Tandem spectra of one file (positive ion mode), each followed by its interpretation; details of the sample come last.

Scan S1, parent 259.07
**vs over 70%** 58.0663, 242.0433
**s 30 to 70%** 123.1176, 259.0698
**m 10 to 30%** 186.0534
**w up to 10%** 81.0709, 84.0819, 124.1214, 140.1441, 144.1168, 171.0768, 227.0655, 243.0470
No annotation. tR 8.0 min.

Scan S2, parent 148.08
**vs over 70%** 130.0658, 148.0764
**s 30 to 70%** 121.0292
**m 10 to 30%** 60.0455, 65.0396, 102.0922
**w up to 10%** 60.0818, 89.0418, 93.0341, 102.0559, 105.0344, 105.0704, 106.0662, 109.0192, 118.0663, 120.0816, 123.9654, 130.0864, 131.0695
Fragments with one fitting formula: 102.0922 C5H12NO+. tR 8.0 min.

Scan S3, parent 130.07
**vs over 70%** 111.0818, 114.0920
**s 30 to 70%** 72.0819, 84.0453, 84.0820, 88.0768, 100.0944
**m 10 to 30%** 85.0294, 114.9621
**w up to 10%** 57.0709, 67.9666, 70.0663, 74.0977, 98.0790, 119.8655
No annotation. tR 7.9 min.

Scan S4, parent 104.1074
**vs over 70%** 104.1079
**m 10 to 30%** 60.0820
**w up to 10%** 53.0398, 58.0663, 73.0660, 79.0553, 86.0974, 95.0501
Fragments with one fitting formula: 86.0974 C5H12N+. tR 7.1 min.

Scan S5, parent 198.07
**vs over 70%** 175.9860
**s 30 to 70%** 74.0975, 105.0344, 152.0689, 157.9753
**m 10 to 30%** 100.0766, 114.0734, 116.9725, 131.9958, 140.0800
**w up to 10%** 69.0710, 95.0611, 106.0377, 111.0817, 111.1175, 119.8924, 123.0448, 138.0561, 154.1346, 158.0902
No confident match or formula. tR 7.5 min.

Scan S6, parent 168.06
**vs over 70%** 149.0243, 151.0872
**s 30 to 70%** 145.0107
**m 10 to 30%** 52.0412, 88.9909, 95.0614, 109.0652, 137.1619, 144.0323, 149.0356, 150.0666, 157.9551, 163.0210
Fragments with one fitting formula: 109.0652 C7H9O+, 95.0614 C5H7N2+. tR 7.3 min.

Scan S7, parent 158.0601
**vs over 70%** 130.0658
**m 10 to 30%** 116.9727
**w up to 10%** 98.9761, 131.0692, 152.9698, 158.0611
Fragments with one fitting formula: 130.0658 C9H8N+. tR 8.0 min.

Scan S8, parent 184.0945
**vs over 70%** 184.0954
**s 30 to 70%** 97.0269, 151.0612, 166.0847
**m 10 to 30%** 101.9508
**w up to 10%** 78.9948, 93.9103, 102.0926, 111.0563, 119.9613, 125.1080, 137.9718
Fragments with one fitting formula: 111.0563 C5H7N2O+. tR 7.7 min.

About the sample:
Source: Burkholderia_sp
Mass spectrometer: Q Exactive
Preparation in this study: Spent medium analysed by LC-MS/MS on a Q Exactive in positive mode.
This injection: treatment: bacterial isolate incubation in plant exudates; method: Q Exactive, positive mode, LC-MS/MS; strain: URHA0054; material: spent medium
Study: Avena isolates exudates uptake
Keywords: Avena, isolates, exudates, uptake
